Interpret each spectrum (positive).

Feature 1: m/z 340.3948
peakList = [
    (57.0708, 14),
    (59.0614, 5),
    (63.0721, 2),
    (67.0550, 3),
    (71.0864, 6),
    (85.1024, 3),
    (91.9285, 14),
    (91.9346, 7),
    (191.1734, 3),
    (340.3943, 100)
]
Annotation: Ion formula probably C23H50N+. Possibly formed in the source. RT 9.0 min.

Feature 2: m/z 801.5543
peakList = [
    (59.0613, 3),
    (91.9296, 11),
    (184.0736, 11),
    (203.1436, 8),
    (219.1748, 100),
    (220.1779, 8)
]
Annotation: Ion formula probably C48H73N4O6+. RT 8.4 min.
Fragment ions: m/z 203.1436 C14H19O+; m/z 219.1748 C15H23O+
Candidates for C48H69N3O6 [M+NH4]+, with the chance of each: Irganox 3114, CC(C)(C)c1cc(Cn2c(=O)n(Cc3cc(C(C)(C)C)c(O)c(C(C)(C)C)c3)c(=O)n(Cc3cc(C(C)(C)C)c(O)c(C(C)(C)C)c3)c2=O)cc(C(C)(C)C)c1O (0.30); none of these (0.70)

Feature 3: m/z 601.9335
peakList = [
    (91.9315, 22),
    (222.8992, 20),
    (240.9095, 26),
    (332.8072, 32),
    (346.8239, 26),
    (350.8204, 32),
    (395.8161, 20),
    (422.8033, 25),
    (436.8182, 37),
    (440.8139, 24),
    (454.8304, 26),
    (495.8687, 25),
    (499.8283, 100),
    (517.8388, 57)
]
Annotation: Likely inorganic or metal-containing ion. RT 0.2 min.

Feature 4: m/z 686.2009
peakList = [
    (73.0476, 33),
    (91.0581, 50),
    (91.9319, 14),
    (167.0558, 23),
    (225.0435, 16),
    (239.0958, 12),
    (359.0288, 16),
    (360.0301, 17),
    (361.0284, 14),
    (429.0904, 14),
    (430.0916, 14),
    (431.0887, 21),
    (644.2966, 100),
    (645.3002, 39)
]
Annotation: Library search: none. No formula scored well. RT 6.9 min.

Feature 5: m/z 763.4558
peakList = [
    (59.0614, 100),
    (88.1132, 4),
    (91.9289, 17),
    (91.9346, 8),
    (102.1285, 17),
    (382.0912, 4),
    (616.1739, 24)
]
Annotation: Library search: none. No formula scored well. By mass alone: 102.1285 C6H16N+, 59.0614 C2H7N2+. RT 6.0 min.

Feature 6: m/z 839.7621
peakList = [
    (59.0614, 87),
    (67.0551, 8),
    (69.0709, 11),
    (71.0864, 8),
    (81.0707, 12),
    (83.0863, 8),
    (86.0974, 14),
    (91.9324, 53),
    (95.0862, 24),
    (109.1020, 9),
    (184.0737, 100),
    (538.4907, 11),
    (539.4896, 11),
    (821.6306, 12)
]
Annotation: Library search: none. No formula scored well. By mass alone: 109.1020 C8H13+, 95.0862 C7H11+, 86.0974 C5H12N+, 83.0863 C6H11+, 81.0707 C6H9+, 71.0864 C5H11+, 69.0709 C5H9+, 67.0551 C5H7+, 59.0614 C2H7N2+. RT 16.6 min.

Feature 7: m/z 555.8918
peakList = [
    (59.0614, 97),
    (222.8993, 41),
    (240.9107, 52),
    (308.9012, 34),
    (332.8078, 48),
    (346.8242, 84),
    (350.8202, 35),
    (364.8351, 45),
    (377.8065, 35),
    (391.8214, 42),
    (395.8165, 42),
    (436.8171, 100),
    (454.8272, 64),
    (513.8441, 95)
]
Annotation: Likely inorganic or metal-containing ion. RT 0.1 min.

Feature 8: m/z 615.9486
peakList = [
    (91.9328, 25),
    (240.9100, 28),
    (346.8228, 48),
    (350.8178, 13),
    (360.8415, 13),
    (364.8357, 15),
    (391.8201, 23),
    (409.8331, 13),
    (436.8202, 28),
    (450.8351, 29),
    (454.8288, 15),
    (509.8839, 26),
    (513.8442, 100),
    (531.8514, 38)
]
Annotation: Likely inorganic or metal-containing ion. RT 0.2 min.

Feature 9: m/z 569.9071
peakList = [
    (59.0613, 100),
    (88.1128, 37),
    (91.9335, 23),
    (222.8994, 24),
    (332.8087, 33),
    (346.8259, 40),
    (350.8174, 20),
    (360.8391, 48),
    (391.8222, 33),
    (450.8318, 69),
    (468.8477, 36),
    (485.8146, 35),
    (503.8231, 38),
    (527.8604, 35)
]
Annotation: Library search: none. No formula scored well. Neutral losses: C3H6 to 527.8604. By mass alone: 88.1128 C5H14N+, 59.0613 C2H7N2+. RT 0.2 min.

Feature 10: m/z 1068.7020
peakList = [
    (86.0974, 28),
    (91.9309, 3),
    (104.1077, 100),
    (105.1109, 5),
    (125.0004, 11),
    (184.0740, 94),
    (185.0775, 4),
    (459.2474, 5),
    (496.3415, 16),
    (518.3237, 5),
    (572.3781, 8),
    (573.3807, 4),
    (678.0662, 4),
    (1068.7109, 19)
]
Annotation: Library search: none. No formula scored well. By mass alone: 104.1077 C5H14NO+, 86.0974 C5H12N+. RT 3.9 min.

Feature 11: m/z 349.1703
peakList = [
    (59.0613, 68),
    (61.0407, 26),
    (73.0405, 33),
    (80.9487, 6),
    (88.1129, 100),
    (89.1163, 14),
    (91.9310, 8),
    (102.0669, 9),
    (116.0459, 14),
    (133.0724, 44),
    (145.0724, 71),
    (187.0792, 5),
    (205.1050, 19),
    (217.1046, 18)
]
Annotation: Likely formula C9H20N10O5 ([M+H]+, ion C9H21N10O5+). A better scan would help confirm this. RT 1.6 min.
Fragment ions: m/z 59.0613 C2H7N2+; m/z 73.0405 C2H5N2O+; m/z 102.0669 C3H8N3O+; m/z 116.0459 C3H6N3O2+; m/z 145.0724 C4H9N4O2+; m/z 217.1046 C6H13N6O3+ (C3H8N4O2 lost)

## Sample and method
Mass spectrometer: Q-Exactive
Preparation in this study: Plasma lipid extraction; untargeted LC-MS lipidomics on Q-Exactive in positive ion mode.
This injection: run type: pooled QC
Project: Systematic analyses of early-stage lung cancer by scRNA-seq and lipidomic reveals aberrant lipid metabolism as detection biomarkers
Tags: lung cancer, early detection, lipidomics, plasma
